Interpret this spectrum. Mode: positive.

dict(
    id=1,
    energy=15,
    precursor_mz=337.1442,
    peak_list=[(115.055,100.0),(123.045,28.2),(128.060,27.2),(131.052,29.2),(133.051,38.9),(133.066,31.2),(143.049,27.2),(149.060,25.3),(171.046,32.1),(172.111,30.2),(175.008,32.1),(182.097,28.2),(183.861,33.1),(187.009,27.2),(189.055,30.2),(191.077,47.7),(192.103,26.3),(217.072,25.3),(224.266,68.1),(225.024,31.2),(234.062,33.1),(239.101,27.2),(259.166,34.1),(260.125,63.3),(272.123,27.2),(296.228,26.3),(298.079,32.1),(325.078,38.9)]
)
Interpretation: Small ions: 115.055 C9H7+. RT 5.9 min.

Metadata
MS platform: Waters SYNAPT G2-S
